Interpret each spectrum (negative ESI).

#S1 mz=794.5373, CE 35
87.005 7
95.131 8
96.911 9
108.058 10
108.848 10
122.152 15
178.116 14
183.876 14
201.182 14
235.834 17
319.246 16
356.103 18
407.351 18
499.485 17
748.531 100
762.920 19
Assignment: Composition C40H72N7O9-; not identified further. A better scan would help confirm this. Elutes at 129 s.
Assigned peaks: 748.531 C39H70N7O7- (loss of CH2O2); 356.103 C21H14N3O3-; 201.182 C8H21N6-

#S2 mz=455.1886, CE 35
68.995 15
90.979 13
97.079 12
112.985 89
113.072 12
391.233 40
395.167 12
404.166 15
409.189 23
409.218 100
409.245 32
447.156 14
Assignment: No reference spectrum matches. No confident formula. Losses from the precursor: C2H4O2 to 395.167. Elutes at 100 s.

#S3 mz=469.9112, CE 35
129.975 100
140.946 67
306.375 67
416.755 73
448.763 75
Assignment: Reads as inorganic or metal-containing ion. Elutes at 138 s.

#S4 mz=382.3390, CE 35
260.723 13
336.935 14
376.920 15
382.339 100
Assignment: Tentative composition C24H45O3-. The selected precursor is its M+1 isotope peak. Elutes at 189 s.

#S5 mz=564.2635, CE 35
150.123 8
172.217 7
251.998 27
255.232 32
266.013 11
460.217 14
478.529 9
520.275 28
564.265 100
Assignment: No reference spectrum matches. No confident formula. Losses from the precursor: CO2 to 520.275. Elutes at 168 s.

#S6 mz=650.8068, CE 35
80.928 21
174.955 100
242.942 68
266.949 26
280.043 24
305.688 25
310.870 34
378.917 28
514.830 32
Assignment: Reads as inorganic or metal-containing ion. The spectrum may be mixed. Elutes at 69 s.

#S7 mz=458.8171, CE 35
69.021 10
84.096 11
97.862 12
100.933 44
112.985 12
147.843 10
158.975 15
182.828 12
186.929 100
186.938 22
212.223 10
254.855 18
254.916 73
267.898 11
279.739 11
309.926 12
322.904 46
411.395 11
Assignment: Reads as inorganic or metal-containing ion. The spectrum may be mixed. Elutes at 62 s.

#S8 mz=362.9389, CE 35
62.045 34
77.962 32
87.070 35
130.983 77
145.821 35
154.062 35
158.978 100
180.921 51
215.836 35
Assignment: Reads as inorganic or metal-containing ion. Elutes at 195 s.

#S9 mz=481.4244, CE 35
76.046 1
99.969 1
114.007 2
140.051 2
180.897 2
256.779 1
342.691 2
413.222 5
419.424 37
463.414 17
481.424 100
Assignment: Composition C30H57O4-; not identified further. A better scan would help confirm this. Elutes at 204 s.
Assigned peaks: 481.424 C30H57O4- (precursor); 463.414 C30H55O3- (loss of H2O); 419.424 C29H55O- (loss of CH2O3)
Structure candidates for C30H58O4 [M-H]-, most likely first: Equisetolic acid, O=C(O)CCCCCCCCCCCCCCCCCCCCCCCCCCCCC(=O)O: 12%; 13,14-Dimethyloctacosanedioic acid, CC(CCCCCCCCCCCCCC(=O)O)C(C)CCCCCCCCCCCC(=O)O: 6%; 2-ethyl-2,3-dihexylhexadecanedioic acid, CCCCCCC(CCCCCCCCCCCCC(=O)O)C(CC)(CCCCCC)C(=O)O: 3%; not listed: 79%

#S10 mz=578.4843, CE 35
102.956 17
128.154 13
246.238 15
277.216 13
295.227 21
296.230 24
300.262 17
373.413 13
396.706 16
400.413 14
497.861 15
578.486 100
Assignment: Tentative composition C36H65O5-. The selected precursor is its M+1 isotope peak. Elutes at 216 s.

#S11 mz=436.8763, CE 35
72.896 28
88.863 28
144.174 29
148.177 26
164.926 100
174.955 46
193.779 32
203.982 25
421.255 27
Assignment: Reads as inorganic or metal-containing ion. Elutes at 272 s.

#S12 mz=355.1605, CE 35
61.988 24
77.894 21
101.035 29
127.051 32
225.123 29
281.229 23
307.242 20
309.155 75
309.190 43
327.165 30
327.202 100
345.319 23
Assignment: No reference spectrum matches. No confident formula. Losses from the precursor: CO to 327.165, CH2O2 to 309.155. The spectrum may be mixed. Elutes at 105 s.

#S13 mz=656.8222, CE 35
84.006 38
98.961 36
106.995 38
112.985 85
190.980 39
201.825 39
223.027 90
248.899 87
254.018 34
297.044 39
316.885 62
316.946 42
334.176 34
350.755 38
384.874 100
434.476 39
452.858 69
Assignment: Reads as inorganic or metal-containing ion. The spectrum may be mixed. Elutes at 141 s.

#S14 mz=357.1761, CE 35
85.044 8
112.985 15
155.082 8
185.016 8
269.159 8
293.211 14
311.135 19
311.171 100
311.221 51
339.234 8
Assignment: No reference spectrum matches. No confident formula. Losses from the precursor: CH2O2 to 311.171, C2H6O to 311.135. Elutes at 105 s.

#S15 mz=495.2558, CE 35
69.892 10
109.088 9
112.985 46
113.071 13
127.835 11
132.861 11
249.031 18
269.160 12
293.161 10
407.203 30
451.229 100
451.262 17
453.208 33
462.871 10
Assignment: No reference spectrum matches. No confident formula. Losses from the precursor: C3H6 to 453.208. The spectrum may be mixed. Elutes at 99 s.

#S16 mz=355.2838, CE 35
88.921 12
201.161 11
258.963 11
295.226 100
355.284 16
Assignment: Tentative composition C21H39O4-. Elutes at 135 s.
Assigned peaks: 355.284 C21H39O4- (precursor); 295.226 C18H31O3- (loss of C3H8O)

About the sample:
Source: Homo sapiens
MS platform: Obitrap ID-X Tribrid
Time: 790 days post-mortem
Method: HILIC, negative ESI, metabolomics
Clinical group: deceased body donor
Material: tibial bone
Decomposition stage: Skeletonised
Title: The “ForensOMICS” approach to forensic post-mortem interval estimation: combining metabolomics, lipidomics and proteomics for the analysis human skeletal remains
